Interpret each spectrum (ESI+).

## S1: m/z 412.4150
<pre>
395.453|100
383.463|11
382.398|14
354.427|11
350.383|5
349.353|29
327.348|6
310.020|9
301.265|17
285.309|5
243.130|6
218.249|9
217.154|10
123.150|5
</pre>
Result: Ion formula probably C26H54NO2+. This scan alone may not settle the call. Some main peaks are unassigned, so the spectrum may be mixed. Retention 37.7 min.

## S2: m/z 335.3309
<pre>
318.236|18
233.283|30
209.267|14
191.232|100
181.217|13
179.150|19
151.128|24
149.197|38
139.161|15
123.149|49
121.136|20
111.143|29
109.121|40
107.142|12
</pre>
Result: The ion is C23H43O+. This scan alone may not settle the call. Some main peaks are unassigned, so the spectrum may be mixed. Retention 37.8 min.

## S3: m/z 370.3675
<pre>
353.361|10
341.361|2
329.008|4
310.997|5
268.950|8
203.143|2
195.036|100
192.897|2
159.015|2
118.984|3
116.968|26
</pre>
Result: Ion formula probably C23H48NO2+. This scan alone may not settle the call. Some main peaks are unassigned, so the spectrum may be mixed. Retention 37.8 min.

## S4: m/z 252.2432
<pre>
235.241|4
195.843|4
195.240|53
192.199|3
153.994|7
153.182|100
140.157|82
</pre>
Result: The ion is C15H30N3+. This scan alone may not settle the call. Some main peaks are unassigned, so the spectrum may be mixed. Retention 37.9 min.

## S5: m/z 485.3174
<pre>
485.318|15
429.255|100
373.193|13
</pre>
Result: Ion formula probably C30H46O3P+. Likely class: Benzene and substituted derivatives. Estimated probability 0.60. Retention 37.9 min.
Annotated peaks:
m/z 373.193 C22H30O3P+
m/z 429.255 C26H38O3P+ (C4H8 lost)
m/z 485.318 precursor

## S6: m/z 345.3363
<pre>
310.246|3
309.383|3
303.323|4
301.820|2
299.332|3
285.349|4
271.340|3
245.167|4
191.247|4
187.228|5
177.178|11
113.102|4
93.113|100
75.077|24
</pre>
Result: Ion formula probably C21H45O3+. This scan alone may not settle the call. Some main peaks are unassigned, so the spectrum may be mixed. Retention 37.9 min.

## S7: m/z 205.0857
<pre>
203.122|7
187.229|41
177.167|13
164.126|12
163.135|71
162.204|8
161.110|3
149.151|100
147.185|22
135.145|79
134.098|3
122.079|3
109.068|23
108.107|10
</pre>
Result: Ion formula probably C12H13O3+. This scan alone may not settle the call. Some main peaks are unassigned, so the spectrum may be mixed. Retention 38.0 min.

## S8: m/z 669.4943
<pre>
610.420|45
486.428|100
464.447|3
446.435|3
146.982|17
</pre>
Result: A weak lead: SM 30:1;O2, C35H71N2O6P, [M+Na]+. Estimated probability 0.54. Retention 38.1 min.
Annotated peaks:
m/z 146.982 C2H5NaO4P+
m/z 610.420 C32H62NNaO6P+ (C3H9N lost)

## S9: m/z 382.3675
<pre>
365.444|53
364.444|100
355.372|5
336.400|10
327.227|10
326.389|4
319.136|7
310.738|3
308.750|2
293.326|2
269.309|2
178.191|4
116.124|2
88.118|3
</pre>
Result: Ion formula probably C24H48NO2+. Some main peaks are unassigned, so the spectrum may be mixed. Retention 38.3 min.

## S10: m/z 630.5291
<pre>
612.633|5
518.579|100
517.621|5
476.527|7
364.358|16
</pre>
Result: Ion formula probably C36H72NO7+. Some main peaks are unassigned, so the spectrum may be mixed. Retention 38.5 min.

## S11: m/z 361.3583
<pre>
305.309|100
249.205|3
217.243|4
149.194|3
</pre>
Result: Formula candidates: C24H45N2+, score 0.25. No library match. Retention 38.5 min.

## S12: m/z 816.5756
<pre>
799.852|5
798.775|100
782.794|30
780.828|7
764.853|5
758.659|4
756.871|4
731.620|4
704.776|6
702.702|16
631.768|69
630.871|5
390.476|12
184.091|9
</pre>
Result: Ion formula probably C44H83NO10P+. This scan alone may not settle the call. Some main peaks are unassigned, so the spectrum may be mixed. Retention 38.6 min.

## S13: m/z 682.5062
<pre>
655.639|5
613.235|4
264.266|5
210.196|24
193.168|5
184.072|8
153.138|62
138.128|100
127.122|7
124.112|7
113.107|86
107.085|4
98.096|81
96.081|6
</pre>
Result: By mass alone: 153.138 C9H17N2+, 138.128 C9H16N+, 127.122 C7H15N2+, 124.112 C8H14N+, 113.107 C6H13N2+, 98.096 C6H12N+, 96.081 C6H10N+. Formula: undetermined. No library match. Retention 38.6 min.

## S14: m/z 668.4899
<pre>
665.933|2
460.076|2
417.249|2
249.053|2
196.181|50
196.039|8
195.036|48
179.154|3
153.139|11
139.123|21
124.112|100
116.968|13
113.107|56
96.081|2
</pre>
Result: By mass alone: 153.139 C9H17N2+, 139.123 C8H15N2+, 124.112 C8H14N+, 113.107 C6H13N2+. Formula: undetermined. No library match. Retention 38.6 min.

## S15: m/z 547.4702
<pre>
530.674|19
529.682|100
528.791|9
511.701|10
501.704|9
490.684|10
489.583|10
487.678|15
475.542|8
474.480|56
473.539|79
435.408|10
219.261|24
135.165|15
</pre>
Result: The ion is C35H63O4+. This scan alone may not settle the call. Retention 38.7 min.

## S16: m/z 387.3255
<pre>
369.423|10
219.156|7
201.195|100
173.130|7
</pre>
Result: Ion formula probably C24H44NaO2+. This ion alone may not settle the call. Retention 39.0 min.

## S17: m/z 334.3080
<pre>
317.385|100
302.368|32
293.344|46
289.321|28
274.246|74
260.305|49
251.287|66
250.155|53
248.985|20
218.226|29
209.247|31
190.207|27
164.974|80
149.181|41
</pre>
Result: Ion formula probably C22H40NO+. This scan alone may not settle the call. Some main peaks are unassigned, so the spectrum may be mixed. Retention 39.0 min.

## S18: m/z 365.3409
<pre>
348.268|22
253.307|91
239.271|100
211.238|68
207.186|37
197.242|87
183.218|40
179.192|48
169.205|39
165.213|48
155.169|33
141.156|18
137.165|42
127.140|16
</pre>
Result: The ion is C24H45O2+. This scan alone may not settle the call. Some main peaks are unassigned, so the spectrum may be mixed. Retention 39.1 min.

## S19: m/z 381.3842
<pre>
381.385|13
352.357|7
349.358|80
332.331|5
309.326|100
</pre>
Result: Ion formula probably C24H49N2O+. This scan alone may not settle the call. Estimated probability 0.70. Retention 39.1 min.
Annotated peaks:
m/z 309.326 C20H41N2+ (C4H8O lost)
m/z 332.331 C23H42N+ (CH7NO lost)
m/z 349.358 C23H45N2+ (CH4O lost)
m/z 352.357 C23H46NO+ (CH3N lost)
m/z 381.385 precursor

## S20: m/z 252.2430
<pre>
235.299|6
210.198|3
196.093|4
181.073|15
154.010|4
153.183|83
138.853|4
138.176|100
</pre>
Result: The ion is C15H30N3+. This scan alone may not settle the call. Some main peaks are unassigned, so the spectrum may be mixed. Retention 39.1 min.

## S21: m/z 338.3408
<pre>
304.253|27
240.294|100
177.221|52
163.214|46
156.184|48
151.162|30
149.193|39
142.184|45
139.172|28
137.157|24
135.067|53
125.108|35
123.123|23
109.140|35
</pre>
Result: The ion is C22H44NO+. This scan alone may not settle the call. Some main peaks are unassigned, so the spectrum may be mixed. Retention 39.1 min.

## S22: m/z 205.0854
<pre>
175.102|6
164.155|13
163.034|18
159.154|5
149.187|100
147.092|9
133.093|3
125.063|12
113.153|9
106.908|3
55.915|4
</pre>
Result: The ion is C12H13O3+. This scan alone may not settle the call. Some main peaks are unassigned, so the spectrum may be mixed. Retention 39.2 min.

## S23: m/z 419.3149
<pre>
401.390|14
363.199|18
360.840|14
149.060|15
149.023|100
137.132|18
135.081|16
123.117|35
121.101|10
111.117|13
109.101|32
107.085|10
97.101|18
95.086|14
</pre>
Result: Ion formula probably C26H43O4+. Estimated probability 0.86. Retention 39.2 min.
Candidates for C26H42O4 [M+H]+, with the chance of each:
Diisononyl phthalate, CC(C)CCCCCCOC(=O)c1ccccc1C(=O)OCCCCCCC(C)C, p=7%
Octyl decyl phthalate, CCCCCCCCCCOC(=O)c1ccccc1C(=O)OCCCCCCCC, p=3%
none of these, p=90%
Annotated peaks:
m/z 95.086 C7H11+
m/z 97.101 C7H13+
m/z 107.085 C8H11+
m/z 109.101 C8H13+
m/z 111.117 C8H15+
m/z 121.101 C9H13+
m/z 123.117 C9H15+
m/z 135.081 C9H11O+
m/z 137.132 C10H17+
m/z 149.023 C8H5O3+
m/z 149.060 C9H9O2+

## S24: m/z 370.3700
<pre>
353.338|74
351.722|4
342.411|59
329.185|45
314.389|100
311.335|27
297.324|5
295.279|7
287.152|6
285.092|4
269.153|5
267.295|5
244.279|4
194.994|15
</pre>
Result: Ion formula probably C23H48NO2+. This scan alone may not settle the call. Some main peaks are unassigned, so the spectrum may be mixed. Retention 39.3 min.

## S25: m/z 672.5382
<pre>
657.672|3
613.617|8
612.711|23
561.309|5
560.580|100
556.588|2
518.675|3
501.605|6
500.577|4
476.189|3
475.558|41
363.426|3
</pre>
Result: Reads as inorganic or metal-containing ion. Estimated probability 0.80. Retention 39.4 min.

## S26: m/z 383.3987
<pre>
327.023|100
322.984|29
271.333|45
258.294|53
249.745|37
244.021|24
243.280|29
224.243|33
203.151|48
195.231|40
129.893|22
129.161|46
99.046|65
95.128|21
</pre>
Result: Ion formula probably C24H51N2O+. This scan alone may not settle the call. Some main peaks are unassigned, so the spectrum may be mixed. Retention 39.4 min.

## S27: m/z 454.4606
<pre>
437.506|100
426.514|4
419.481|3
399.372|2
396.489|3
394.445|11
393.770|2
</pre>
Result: Ion formula probably C29H60NO2+. This scan alone may not settle the call. Some main peaks are unassigned, so the spectrum may be mixed. Retention 39.4 min.

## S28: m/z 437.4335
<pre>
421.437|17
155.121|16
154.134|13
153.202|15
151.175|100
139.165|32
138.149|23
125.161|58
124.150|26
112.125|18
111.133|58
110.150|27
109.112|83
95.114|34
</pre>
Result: Ion formula probably C29H57O2+. This scan alone may not settle the call. Some main peaks are unassigned, so the spectrum may be mixed. Retention 39.4 min.

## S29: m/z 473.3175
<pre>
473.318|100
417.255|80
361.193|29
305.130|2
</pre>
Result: Ion C29H46O3P+, likely [M+H]+ of C29H45O3P; structure open. Likely class: Benzene and substituted derivatives. Estimated probability 0.70. Retention 39.4 min.
Candidates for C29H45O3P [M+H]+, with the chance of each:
CC(C)(C)c1ccc(OP(C)(=O)Oc2ccc(C(C)(C)C)cc2C(C)(C)C)c(C(C)(C)C)c1, p=30%
bis(2,4-ditert-butylphenyl) methyl phosphite, COP(Oc1ccc(C(C)(C)C)cc1C(C)(C)C)Oc1ccc(C(C)(C)C)cc1C(C)(C)C, p=11%
Cc1cc(C(C)(C)C)c(OP(O)Oc2ccc(C(C)(C)C)cc2C(C)(C)C)c(C(C)(C)C)c1, p=4%
Cc1cc(C(C)(C)C)cc(C(C)(C)C)c1OP(O)Oc1ccc(C(C)(C)C)cc1C(C)(C)C, p=3%
none of these, p=52%
Annotated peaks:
m/z 361.193 C21H30O3P+
m/z 417.255 C25H38O3P+ (C4H8 lost)
m/z 473.318 precursor

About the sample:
Source: Homo sapiens
MS platform: LTQ Orbitrap Velos
Preparation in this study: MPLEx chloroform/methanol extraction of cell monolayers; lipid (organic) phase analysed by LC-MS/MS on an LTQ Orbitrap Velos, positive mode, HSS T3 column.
Run details: method: lipidomics LC-MS/MS positive mode, HSS T3 column, LTQ Orbitrap Velos; time: 24 h; treatment: icMERS-CoV infection; material: primary human airway epithelial cells
Project: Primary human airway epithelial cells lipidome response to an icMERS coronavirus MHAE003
